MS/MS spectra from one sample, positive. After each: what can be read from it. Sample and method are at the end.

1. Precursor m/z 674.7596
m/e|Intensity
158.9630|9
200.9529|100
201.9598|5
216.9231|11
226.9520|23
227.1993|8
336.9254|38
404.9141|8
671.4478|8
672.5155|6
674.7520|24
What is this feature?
Likely inorganic or metal-containing ion. RT 557 s.

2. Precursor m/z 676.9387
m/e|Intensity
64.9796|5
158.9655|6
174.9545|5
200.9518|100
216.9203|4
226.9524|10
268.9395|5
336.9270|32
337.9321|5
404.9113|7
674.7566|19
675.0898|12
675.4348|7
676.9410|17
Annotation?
Likely inorganic or metal-containing ion. RT 559 s.

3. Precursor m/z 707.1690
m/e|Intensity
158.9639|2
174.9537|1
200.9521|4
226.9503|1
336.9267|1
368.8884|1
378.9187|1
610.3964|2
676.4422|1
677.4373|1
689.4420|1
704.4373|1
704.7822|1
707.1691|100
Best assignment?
Likely siloxane background ion. A better scan would help confirm this. RT 562 s.

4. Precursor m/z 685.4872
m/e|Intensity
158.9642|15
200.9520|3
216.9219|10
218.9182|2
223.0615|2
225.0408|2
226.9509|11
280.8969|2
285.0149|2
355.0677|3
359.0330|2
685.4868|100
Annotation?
Likely siloxane background ion. A better scan would help confirm this. RT 563 s.

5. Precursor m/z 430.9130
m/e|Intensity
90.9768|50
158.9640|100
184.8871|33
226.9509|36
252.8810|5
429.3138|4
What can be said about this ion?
Probably not a sample metabolite as such: salt cluster ion, C6H6O12Na7+. RT 564 s.

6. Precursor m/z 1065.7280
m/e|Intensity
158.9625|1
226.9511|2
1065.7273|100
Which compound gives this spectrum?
Best ion formula, uncertain: C56H105O18+. Another ion of the same compound would help confirm this. RT 569 s.

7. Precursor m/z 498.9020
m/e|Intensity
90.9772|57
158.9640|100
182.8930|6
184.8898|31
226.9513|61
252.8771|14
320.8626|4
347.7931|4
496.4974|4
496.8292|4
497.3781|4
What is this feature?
Probably not a sample metabolite as such: salt cluster ion, C7H3O10F6Na6+. RT 577 s.

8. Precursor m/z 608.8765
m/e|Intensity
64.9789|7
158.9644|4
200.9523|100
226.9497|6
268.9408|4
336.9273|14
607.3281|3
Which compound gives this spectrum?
Likely inorganic or metal-containing ion. RT 582 s.

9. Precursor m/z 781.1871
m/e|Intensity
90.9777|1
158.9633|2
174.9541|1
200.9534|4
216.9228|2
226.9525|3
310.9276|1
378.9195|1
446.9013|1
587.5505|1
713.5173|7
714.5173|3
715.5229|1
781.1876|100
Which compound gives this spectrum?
Likely siloxane background ion. A better scan would help confirm this. RT 588 s.

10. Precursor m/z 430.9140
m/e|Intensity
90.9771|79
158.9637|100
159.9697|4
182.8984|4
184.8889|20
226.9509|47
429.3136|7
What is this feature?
Probably not a sample metabolite as such: salt cluster ion, C6H6O12Na7+. RT 595 s.

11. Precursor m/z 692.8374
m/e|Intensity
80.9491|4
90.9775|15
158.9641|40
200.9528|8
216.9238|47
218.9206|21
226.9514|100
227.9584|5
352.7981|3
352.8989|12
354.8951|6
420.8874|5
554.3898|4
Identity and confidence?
Likely inorganic or metal-containing ion. RT 595 s.

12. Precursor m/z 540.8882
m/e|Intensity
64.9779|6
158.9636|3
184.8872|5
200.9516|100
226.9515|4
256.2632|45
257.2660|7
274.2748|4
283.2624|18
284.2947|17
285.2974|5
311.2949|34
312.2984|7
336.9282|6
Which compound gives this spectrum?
Likely inorganic or metal-containing ion. RT 596 s.

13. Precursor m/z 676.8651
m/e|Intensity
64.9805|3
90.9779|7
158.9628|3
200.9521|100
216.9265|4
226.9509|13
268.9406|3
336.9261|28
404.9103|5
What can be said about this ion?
Likely inorganic or metal-containing ion. RT 605 s.

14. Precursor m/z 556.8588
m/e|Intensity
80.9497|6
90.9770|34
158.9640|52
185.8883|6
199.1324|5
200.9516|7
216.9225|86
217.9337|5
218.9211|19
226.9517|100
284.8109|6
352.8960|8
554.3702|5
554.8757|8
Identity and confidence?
Likely inorganic or metal-containing ion. RT 609 s.

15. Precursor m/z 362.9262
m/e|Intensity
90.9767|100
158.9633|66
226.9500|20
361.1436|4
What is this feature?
Likely inorganic or metal-containing ion. RT 611 s.

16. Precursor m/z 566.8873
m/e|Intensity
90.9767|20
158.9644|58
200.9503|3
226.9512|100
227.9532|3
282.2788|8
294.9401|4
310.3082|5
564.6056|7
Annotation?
Likely inorganic or metal-containing ion. RT 611 s.

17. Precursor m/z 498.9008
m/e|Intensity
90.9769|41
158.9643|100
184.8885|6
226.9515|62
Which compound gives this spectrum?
Probably not a sample metabolite as such: salt cluster ion, C7H3O10F6Na6+. RT 613 s.

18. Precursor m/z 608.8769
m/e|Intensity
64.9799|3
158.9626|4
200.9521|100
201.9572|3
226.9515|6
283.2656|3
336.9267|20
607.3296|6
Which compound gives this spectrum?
Likely inorganic or metal-containing ion. RT 613 s.

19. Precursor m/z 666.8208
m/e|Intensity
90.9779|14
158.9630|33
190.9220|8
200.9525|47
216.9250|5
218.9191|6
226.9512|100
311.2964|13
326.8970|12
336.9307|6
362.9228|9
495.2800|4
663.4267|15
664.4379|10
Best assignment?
Likely inorganic or metal-containing ion. RT 616 s.

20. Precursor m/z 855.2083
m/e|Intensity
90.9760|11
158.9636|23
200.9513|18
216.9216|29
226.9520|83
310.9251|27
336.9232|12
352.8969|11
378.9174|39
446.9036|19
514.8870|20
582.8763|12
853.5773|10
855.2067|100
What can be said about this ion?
Likely siloxane background ion. A better scan would help confirm this. RT 616 s.

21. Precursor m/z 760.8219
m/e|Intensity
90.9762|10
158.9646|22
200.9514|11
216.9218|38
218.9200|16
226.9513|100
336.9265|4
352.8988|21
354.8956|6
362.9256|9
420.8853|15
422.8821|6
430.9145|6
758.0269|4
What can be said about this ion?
Probably not a sample metabolite as such: salt cluster ion, C10H10O20ClNa12+. RT 621 s.

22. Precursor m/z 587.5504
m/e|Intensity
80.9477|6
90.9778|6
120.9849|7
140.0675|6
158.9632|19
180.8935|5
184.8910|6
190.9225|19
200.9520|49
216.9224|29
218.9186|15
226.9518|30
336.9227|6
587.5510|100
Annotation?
Likely inorganic or metal-containing ion. RT 622 s.

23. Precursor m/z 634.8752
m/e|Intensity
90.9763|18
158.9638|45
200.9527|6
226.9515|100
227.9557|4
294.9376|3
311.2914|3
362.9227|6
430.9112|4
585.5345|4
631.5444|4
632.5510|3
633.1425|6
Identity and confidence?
Likely inorganic or metal-containing ion. RT 622 s.

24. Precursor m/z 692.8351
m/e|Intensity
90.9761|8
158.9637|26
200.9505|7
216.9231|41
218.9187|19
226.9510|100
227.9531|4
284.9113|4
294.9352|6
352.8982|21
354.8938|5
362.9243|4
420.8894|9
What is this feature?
Likely inorganic or metal-containing ion. RT 626 s.

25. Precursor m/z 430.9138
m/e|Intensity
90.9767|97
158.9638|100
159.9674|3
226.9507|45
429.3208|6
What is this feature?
Probably not a sample metabolite as such: salt cluster ion, C6H6O12Na7+. RT 627 s.

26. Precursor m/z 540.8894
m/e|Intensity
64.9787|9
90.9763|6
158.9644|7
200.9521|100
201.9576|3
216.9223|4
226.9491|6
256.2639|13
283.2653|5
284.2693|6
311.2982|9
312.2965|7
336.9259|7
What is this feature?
Likely inorganic or metal-containing ion. RT 631 s.

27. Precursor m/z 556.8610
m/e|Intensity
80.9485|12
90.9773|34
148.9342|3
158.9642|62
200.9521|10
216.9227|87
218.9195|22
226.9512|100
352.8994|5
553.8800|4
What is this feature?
Likely inorganic or metal-containing ion. RT 634 s.

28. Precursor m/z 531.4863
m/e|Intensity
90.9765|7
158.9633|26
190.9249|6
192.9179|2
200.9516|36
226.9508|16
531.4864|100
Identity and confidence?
Best ion formula, uncertain: C32H64N2NaO2+. Another ion of the same compound would help confirm this. RT 636 s.

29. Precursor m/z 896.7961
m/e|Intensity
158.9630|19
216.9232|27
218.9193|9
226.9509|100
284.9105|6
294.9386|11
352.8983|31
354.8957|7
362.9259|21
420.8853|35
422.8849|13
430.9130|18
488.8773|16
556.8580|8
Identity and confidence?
Probably not a sample metabolite as such: salt cluster ion, C12H12O24ClNa14+. RT 638 s.

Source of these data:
Source given for the study: Marine Sediment
Mass spectrometer: impact
Study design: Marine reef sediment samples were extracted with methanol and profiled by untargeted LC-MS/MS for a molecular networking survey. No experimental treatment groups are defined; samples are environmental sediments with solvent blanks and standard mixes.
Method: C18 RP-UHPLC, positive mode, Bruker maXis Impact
Extract: 50% methanol
Material: marine reef sediment
Project: SEED Sediment Samples Dec 2018
Tags: Marine Sediment, Reef, Soil
Accession: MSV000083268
